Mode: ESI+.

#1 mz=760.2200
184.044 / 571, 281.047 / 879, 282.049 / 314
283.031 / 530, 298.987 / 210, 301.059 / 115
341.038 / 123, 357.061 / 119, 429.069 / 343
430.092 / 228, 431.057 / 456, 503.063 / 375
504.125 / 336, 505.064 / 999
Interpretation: Likely siloxane background ion. A better scan would help confirm this. (p = 0.93). RT 22.7 min.

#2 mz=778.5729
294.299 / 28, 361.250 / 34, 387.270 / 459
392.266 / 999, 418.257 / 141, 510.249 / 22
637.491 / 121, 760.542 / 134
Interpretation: Tentative composition C45H81NO7P+. A better scan would help confirm this. RT 21.9 min.

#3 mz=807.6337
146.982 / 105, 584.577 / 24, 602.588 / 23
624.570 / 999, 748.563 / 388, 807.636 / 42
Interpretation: A weak lead: SM 40:2;O2, C45H89N2O6P, [M+Na]+. (p = 0.51). RT 22.4 min.
Peak formulas, by exact mass: 146.982 C2H5NaO4P+; 748.563 C42H80NNaO6P+ (loss of C3H9N); 807.636 C45H89N2NaO6P+ (precursor)

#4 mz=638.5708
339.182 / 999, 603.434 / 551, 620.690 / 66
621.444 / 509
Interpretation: Tentative composition C39H76NO5+. A better scan would help confirm this. Some main peaks are unassigned, so the spectrum may be mixed. RT 23.3 min.

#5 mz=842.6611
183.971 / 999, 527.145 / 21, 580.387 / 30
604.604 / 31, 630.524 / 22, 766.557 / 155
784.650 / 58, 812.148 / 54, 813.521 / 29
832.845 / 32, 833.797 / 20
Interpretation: Tentative composition C48H93NO8P+. A better scan would help confirm this. Some main peaks are unassigned, so the spectrum may be mixed. RT 23.5 min.

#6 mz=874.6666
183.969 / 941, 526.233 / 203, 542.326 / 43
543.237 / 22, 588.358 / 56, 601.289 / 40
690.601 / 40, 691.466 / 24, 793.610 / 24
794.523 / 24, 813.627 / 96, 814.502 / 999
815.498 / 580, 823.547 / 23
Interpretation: Tentative composition C52H93NO7P+. A better scan would help confirm this. Some main peaks are unassigned, so the spectrum may be mixed. RT 23.0 min.

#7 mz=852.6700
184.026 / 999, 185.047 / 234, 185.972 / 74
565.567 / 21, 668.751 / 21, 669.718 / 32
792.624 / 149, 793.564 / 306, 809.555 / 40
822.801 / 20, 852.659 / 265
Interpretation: Tentative composition C50H93NO7P+. The selected precursor is its M+2 isotope peak. RT 23.0 min.

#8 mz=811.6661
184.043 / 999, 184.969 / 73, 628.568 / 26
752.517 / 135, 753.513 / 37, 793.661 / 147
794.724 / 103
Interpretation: A weak lead: SM 40:0;O2, C45H93N2O6P, [M+Na]+. A better scan would help confirm this. (p = 0.52). RT 22.2 min.

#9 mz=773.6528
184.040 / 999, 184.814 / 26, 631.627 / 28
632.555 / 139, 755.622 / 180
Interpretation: Tentative composition C44H90N2O6P+. RT 22.5 min.

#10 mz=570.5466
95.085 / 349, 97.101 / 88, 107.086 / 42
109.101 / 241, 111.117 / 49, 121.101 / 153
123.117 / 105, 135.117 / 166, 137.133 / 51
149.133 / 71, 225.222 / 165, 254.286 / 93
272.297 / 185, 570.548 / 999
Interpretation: Tentative composition C35H72NO4+. A better scan would help confirm this. (p = 0.73). RT 22.7 min.
Peak formulas, by exact mass: 95.085 C7H11+; 97.101 C7H13+; 107.086 C8H11+; 109.101 C8H13+; 111.117 C8H15+; 121.101 C9H13+; 123.117 C9H15+; 135.117 C10H15+; 137.133 C10H17+; 149.133 C11H17+; 225.222 C15H29O+; 570.548 C35H72NO4+ (precursor)

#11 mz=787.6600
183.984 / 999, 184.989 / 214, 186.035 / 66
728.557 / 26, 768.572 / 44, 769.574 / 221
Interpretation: Tentative composition C45H90N2O6P+. The selected precursor is its M+2 isotope peak. RT 22.0 min.

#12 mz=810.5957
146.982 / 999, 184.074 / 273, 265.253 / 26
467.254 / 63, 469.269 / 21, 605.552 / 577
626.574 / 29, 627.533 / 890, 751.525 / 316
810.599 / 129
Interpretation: Tentative composition C44H86NNaO8P+. A better scan would help confirm this. (p = 0.85). RT 22.1 min.
Peak formulas, by exact mass: 146.982 C2H5NaO4P+; 467.254 C23H41NaO6P+; 605.552 C39H73O4+; 751.525 C41H77NaO8P+ (loss of C3H9N); 810.599 C44H86NNaO8P+ (precursor)

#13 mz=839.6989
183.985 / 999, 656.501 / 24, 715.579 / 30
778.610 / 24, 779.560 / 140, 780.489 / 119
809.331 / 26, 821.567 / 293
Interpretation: Ion formula C49H96N2O6P+; adduct and structure open. A better scan would help confirm this. Some main peaks are unassigned, so the spectrum may be mixed. RT 23.4 min.

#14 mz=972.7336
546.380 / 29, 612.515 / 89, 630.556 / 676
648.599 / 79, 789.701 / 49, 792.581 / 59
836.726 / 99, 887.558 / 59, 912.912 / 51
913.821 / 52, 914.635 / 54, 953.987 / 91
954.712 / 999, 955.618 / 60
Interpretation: Tentative composition C54H102NO13+. A better scan would help confirm this. RT 23.2 min.

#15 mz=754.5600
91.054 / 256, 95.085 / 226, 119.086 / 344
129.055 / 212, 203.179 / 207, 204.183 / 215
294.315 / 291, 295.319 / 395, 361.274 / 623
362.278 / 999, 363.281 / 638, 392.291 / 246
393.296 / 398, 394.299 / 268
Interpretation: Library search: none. Formula: undetermined. By mass alone: 129.055 C6H9O3+, 119.086 C9H11+, 95.085 C7H11+, 91.054 C7H7+. RT 21.9 min.

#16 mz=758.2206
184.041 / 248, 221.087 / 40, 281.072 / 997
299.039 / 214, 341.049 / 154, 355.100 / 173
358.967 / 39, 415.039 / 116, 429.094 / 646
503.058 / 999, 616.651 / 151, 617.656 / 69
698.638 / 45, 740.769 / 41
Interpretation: Likely siloxane background ion. A better scan would help confirm this. (p = 0.93). RT 22.8 min.

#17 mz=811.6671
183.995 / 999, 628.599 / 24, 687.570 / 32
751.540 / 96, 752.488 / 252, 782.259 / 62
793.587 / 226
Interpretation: Likely the lipid SM 42:3;O2 (C47H91N2O6P, [M+H]+). A better scan would help confirm this. (p = 0.76). RT 22.7 min.

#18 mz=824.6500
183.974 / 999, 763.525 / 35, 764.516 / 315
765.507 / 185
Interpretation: Tentative composition C48H91NO7P+. A better scan would help confirm this. Some main peaks are unassigned, so the spectrum may be mixed. RT 23.0 min.

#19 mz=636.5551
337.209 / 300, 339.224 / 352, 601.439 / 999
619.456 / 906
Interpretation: Tentative composition C39H74NO5+. A better scan would help confirm this. Some main peaks are unassigned, so the spectrum may be mixed. RT 22.5 min.

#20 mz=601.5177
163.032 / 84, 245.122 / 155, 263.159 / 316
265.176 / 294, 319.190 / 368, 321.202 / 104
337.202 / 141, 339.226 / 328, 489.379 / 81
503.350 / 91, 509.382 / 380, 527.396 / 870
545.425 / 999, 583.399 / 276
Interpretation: Tentative composition C39H69O4+. A better scan would help confirm this. Some main peaks are unassigned, so the spectrum may be mixed. RT 22.5 min.

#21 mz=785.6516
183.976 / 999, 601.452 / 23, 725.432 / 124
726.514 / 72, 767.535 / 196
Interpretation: Tentative composition C45H90N2O6P+. RT 22.0 min.

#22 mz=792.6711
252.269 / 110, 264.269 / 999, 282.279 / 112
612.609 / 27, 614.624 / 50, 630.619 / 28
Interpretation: Likely the lipid HexCer 42:2;O2 (C48H91NO8, [M+H-H2O]+). (p = 0.82). RT 23.5 min.
Peak formulas, by exact mass: 252.269 C17H34N+; 264.269 C18H34N+; 282.279 C18H36NO+; 614.624 C42H80NO+ (loss of C6H10O6)

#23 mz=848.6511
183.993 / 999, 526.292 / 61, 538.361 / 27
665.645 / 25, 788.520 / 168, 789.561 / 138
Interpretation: Tentative composition C50H91NO7P+. A better scan would help confirm this. (p = 0.84). RT 22.7 min.
Peak formulas, by exact mass: 183.993 C7H5O4P+•; 526.292 C27H45NO7P+

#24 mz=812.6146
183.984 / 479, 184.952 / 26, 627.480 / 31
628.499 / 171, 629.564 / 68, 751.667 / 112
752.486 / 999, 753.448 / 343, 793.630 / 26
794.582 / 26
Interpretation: Tentative composition C46H87NO8P+. A better scan would help confirm this. Some main peaks are unassigned, so the spectrum may be mixed. RT 22.0 min.

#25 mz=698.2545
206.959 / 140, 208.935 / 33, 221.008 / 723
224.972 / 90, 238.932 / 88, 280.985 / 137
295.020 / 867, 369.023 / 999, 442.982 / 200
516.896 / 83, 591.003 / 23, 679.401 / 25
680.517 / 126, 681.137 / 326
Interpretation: Likely siloxane background ion. A better scan would help confirm this. (p = 0.93). RT 23.1 min.

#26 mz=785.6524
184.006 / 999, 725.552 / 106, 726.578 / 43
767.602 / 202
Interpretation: Ion formula C45H90N2O6P+; adduct and structure open. A better scan would help confirm this. RT 22.6 min.

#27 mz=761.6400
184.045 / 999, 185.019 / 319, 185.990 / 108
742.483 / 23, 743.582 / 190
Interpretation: Tentative composition C43H88N2O6P+. The selected precursor is its M+2 isotope peak. RT 22.3 min.

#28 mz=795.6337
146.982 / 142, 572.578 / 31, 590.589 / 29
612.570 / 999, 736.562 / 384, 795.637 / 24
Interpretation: Likely formula C44H89N2O6P ([M+Na]+, ion C44H89N2NaO6P+). (p = 0.77). RT 22.8 min.
Peak formulas, by exact mass: 146.982 C2H5NaO4P+; 736.562 C41H80NNaO6P+ (loss of C3H9N); 795.637 C44H89N2NaO6P+ (precursor)

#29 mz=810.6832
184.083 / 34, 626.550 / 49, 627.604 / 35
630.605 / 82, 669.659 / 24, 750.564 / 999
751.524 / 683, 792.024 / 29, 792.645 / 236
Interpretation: Tentative composition C48H92NO8+. A better scan would help confirm this. Some main peaks are unassigned, so the spectrum may be mixed. RT 23.7 min.

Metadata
Species: Homo sapiens
Instrument: LTQ Velos ETD
Sample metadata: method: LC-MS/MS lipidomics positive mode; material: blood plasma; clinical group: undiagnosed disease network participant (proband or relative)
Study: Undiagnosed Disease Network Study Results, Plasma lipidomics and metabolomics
